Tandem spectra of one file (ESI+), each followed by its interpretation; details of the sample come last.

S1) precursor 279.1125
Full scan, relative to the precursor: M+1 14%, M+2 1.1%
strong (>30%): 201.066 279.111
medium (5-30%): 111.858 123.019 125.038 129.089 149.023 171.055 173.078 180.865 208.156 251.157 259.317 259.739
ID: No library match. No confident formula. Losses from the precursor: C6H6 to 201.066. Observed at 7.2 min. Energy setting: 15.

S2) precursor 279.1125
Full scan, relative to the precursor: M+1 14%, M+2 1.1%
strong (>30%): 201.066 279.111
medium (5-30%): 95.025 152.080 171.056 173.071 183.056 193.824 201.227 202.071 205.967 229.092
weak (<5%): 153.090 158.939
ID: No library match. Tentative formulas, best first: C17H15N2O2+ (56% of fragment height). If right, neutral C17H14N2O2, [M+H]+. If C17H15N2O2+: main product ions: 201.066 C11H9N2O2+, 183.056 C11H7N2O+, 173.071 C10H9N2O+, 171.056 C10H7N2O+, 95.025 C4H3N2O+. Losses from the precursor: C6H6 to 201.066. Observed at 7.2 min. Energy setting: 15.

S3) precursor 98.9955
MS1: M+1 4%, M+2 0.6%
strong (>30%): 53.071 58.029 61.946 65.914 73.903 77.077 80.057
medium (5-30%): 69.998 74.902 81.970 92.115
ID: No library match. No confident formula. Losses from the precursor: NH3 to 81.970. Observed at 7.5 min. Energy setting: 15.

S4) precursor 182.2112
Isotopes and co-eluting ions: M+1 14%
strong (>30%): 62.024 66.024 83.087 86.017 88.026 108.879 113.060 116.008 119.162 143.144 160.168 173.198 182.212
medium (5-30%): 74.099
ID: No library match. No confident formula. Observed at 7.8 min. Energy setting: 15.

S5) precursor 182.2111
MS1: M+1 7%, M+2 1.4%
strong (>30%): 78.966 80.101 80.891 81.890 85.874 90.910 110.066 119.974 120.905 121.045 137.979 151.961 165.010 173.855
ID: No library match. No confident formula. Observed at 7.9 min. Energy setting: 15.

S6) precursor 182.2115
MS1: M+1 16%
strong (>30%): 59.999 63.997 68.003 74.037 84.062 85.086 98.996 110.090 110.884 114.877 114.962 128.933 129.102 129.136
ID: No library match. No confident formula. Observed at 7.9 min. Energy setting: 15.

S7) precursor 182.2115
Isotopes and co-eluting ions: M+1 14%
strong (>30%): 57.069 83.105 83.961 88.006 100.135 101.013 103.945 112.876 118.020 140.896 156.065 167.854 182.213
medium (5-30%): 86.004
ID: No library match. No confident formula. Observed at 7.9 min. Energy setting: 15.

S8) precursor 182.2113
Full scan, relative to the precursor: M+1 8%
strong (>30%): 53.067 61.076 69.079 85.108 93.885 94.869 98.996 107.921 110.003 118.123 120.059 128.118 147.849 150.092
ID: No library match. No confident formula. Observed at 8.0 min. Energy setting: 15.

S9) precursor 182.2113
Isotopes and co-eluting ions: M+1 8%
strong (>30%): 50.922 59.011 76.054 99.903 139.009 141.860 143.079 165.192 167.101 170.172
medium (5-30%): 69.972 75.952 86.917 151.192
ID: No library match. No confident formula. Observed at 8.0 min. Energy setting: 15.

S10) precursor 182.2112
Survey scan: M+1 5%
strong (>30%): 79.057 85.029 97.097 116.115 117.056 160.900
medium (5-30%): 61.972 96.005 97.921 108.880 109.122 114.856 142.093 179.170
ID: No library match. No confident formula. Observed at 8.0 min. Energy setting: 15.

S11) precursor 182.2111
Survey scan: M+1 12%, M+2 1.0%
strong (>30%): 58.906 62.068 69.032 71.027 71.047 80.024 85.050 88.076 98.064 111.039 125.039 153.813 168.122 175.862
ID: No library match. No confident formula. Observed at 8.0 min. Energy setting: 15.

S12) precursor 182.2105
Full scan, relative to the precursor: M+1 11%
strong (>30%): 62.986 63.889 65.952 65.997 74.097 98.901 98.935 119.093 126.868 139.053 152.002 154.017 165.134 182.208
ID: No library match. No confident formula. Observed at 8.1 min. Energy setting: 15.

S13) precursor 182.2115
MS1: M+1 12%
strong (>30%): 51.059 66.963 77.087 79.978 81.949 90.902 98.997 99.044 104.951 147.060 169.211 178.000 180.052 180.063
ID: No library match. No confident formula. Observed at 8.1 min. Energy setting: 15.

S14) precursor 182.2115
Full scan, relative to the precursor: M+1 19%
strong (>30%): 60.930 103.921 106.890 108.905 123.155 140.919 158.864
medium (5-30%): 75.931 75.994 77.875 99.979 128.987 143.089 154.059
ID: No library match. No confident formula. Observed at 8.1 min. Energy setting: 15.

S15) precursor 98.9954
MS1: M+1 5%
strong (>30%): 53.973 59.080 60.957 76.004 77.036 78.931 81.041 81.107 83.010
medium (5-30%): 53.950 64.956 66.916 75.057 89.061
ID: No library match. No confident formula. Observed at 8.1 min. Energy setting: 15.

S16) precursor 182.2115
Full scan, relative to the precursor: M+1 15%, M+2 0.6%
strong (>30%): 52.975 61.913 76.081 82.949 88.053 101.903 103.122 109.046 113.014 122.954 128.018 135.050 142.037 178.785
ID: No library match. No confident formula. Observed at 8.1 min. Energy setting: 15.

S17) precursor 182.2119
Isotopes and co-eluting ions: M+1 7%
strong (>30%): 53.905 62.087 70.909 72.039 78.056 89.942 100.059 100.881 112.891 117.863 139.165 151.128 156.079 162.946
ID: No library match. No confident formula. Observed at 8.2 min. Energy setting: 15.

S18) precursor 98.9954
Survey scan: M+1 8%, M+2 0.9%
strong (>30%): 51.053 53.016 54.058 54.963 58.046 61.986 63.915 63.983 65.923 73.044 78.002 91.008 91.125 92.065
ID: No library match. No confident formula. Observed at 8.2 min. Energy setting: 15.

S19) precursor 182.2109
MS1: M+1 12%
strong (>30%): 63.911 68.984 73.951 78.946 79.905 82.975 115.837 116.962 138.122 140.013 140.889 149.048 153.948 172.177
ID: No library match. No confident formula. Observed at 8.2 min. Energy setting: 15.

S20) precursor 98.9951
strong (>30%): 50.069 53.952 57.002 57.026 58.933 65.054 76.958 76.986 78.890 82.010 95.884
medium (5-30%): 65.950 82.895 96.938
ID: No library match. No confident formula. Observed at 8.3 min. Energy setting: 15.

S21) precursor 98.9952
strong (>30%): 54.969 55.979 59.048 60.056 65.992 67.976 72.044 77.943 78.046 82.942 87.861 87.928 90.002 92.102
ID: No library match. No confident formula. The spectrum may be mixed. Observed at 8.3 min. Energy setting: 15.

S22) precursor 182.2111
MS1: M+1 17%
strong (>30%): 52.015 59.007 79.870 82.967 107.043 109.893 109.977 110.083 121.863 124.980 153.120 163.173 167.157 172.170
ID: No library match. No confident formula. Observed at 8.4 min. Energy setting: 15.

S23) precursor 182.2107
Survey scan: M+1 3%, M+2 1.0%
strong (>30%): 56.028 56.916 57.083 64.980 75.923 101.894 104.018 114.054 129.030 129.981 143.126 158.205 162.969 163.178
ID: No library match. No confident formula. Observed at 8.4 min. Energy setting: 15.

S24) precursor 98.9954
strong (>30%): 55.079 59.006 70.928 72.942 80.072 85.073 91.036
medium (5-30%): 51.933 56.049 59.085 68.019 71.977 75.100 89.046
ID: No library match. No confident formula. The spectrum may be mixed. Observed at 8.5 min. Energy setting: 15.

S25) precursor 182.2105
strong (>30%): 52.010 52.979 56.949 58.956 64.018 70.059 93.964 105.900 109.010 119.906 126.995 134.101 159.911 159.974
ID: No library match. No confident formula. The spectrum may be mixed. Observed at 8.5 min. Energy setting: 15.

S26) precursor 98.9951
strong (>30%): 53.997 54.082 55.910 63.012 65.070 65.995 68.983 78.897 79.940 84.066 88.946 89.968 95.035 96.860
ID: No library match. No confident formula. The spectrum may be mixed. Observed at 8.5 min. Energy setting: 15.

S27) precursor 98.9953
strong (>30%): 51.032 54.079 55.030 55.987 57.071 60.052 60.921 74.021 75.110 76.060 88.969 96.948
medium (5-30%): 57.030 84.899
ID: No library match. No confident formula. The spectrum may be mixed. Observed at 8.6 min. Energy setting: 15.

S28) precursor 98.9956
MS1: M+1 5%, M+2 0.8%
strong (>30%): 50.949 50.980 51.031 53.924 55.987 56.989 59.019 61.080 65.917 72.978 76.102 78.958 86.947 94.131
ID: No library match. No confident formula. Observed at 8.6 min. Energy setting: 15.

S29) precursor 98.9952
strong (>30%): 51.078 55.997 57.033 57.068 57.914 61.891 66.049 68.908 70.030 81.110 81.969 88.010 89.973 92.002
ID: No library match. No confident formula. Losses from the precursor: NH3 to 81.969. The spectrum may be mixed. Observed at 8.6 min. Energy setting: 15.

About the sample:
Acquired on: Waters SYNAPT G2-S
